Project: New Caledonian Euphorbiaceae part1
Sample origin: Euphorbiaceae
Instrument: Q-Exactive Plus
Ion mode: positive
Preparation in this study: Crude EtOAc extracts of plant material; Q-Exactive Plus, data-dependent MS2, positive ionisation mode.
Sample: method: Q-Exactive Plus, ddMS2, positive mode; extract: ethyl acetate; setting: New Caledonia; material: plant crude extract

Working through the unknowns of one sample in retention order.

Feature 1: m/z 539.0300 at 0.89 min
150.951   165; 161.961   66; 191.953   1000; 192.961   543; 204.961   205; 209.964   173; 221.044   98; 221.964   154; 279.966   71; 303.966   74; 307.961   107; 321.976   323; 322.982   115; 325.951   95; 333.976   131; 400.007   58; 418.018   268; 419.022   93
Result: Reads as inorganic or metal-containing ion. Confidence 0.65.

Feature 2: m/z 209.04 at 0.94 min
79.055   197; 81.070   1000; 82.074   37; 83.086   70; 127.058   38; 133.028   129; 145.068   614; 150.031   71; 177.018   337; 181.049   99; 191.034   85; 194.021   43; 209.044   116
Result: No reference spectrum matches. No confident formula. Small ions: 79.055 C6H7+.

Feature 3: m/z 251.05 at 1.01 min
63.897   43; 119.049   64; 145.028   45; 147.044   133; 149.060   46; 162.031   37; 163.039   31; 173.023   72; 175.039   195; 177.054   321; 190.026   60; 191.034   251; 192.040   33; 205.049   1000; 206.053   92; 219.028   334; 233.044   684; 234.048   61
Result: Reads as calcium adduct ion (CaC7H17NO4S+). Confidence 0.64.

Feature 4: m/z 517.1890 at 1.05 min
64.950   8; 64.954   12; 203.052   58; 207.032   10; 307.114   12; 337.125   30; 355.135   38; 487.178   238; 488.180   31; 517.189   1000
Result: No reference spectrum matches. No confident formula.

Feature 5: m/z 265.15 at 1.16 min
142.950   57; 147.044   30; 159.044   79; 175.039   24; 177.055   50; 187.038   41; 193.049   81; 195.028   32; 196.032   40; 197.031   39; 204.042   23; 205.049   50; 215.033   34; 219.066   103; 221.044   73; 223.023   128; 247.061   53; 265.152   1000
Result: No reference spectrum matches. No confident formula.

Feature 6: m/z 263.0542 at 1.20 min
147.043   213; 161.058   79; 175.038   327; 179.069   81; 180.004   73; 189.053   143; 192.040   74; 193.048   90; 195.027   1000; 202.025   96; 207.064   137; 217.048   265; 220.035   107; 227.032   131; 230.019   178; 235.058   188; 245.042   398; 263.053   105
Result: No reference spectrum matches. No confident formula.

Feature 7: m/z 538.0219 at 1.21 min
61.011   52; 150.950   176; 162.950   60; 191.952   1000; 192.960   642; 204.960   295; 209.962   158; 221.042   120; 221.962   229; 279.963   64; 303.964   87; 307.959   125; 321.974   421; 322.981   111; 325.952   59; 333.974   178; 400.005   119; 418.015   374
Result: Reads as inorganic or metal-containing ion. Confidence 0.80.

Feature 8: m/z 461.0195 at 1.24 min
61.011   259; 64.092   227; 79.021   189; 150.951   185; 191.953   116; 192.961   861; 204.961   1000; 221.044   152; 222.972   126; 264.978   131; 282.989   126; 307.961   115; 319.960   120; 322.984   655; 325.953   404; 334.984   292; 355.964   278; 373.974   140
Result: Reads as inorganic or metal-containing ion. Confidence 0.80.

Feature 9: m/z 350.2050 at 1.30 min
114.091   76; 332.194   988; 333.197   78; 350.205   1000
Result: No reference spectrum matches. No confident formula.

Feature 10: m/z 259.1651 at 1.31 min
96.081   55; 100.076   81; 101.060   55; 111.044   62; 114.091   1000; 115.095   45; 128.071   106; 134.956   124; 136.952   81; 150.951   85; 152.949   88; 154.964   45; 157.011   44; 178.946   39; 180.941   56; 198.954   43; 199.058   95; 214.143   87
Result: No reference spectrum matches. No confident formula. Small ions: 101.060 C5H9O2+, 96.081 C6H10N+.

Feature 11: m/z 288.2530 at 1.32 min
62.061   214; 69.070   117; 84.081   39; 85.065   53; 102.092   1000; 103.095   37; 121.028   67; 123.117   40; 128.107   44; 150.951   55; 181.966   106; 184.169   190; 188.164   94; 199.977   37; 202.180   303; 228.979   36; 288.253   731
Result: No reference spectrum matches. No confident formula. Small ions: 69.070 C5H9+, 62.061 C2H8NO+.

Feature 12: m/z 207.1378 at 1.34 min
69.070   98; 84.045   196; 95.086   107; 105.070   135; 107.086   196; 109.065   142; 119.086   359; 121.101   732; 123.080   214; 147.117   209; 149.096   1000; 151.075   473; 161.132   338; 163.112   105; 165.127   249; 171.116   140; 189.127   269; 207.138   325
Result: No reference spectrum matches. No confident formula. Small ions: 161.132 C12H17+, 119.086 C9H11+, 107.086 C8H11+, 105.070 C8H9+, 95.086 C7H11+, 69.070 C5H9+.

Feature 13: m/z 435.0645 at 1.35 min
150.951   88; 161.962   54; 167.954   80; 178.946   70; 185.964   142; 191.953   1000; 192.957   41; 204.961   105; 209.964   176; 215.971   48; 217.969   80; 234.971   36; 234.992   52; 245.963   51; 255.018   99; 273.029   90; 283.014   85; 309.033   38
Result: Reads as inorganic or metal-containing ion. Confidence 0.80.

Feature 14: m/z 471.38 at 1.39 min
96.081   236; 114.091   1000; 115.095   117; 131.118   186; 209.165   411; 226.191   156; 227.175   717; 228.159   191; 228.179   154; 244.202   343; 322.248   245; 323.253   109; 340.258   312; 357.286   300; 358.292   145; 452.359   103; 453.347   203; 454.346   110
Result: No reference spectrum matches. No confident formula. Small ions: 96.081 C6H10N+.

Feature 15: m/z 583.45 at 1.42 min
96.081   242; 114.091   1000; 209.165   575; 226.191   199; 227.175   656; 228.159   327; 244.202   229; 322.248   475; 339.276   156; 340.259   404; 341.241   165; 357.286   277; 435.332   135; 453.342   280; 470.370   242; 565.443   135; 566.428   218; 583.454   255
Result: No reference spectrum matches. No confident formula. Small ions: 96.081 C6H10N+.

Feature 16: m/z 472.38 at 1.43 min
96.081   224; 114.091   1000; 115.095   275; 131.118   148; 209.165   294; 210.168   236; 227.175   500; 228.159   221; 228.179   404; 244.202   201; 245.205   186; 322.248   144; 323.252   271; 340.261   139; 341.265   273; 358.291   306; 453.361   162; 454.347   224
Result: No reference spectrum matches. No confident formula. Small ions: 96.081 C6H10N+.

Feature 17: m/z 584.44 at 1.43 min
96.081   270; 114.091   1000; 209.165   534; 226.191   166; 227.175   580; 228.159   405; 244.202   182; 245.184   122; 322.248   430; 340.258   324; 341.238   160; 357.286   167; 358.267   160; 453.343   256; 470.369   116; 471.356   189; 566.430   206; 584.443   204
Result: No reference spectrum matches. No confident formula. Small ions: 96.081 C6H10N+.

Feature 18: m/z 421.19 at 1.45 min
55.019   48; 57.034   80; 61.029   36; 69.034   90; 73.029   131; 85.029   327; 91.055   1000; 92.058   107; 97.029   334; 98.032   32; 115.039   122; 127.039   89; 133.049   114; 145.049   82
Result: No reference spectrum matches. No confident formula. Small ions: 115.039 C5H7O3+, 91.055 C7H7+, 85.029 C4H5O2+, 73.029 C3H5O2+, 69.034 C4H5O+, 57.034 C3H5O+. Commonly read as 91.055 (benzyl or tropylium), though other structures fit.

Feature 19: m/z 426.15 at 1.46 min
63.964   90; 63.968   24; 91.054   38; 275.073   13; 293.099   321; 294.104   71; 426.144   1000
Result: Best ion formula, uncertain: C20H25O10+. What was isolated is the M+1 isotope of that ion.

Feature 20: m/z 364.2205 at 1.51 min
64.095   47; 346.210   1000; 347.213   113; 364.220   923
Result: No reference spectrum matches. No confident formula.

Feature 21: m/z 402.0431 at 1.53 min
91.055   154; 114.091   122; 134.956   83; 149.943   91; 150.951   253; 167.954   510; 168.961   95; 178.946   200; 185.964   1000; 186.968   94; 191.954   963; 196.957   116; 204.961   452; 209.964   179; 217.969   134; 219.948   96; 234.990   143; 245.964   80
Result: Reads as inorganic or metal-containing ion. Confidence 0.65.

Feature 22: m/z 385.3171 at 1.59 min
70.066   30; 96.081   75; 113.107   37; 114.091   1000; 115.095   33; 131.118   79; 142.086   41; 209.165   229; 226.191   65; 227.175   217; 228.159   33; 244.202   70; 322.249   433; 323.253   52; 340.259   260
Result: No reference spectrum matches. No confident formula. Small ions: 96.081 C6H10N+.

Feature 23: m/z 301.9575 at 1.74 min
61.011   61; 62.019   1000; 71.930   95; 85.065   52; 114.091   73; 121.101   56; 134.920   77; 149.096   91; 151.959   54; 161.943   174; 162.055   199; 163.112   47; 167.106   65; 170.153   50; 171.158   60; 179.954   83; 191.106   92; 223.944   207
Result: Reads as inorganic or metal-containing ion. A better scan would help confirm this. Confidence 0.78.

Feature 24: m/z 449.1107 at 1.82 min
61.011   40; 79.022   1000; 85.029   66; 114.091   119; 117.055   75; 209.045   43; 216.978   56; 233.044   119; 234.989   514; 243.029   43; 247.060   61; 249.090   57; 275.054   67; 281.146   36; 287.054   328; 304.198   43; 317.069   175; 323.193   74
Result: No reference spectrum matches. No confident formula. Small ions: 117.055 C5H9O3+, 85.029 C4H5O2+.

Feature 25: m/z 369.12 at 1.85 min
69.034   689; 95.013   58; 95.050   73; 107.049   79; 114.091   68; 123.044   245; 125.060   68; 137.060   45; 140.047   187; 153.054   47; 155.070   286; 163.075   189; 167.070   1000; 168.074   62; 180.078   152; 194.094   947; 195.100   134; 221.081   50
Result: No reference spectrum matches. No confident formula. Small ions: 95.050 C6H7O+, 95.013 C5H3O2+, 69.034 C4H5O+.
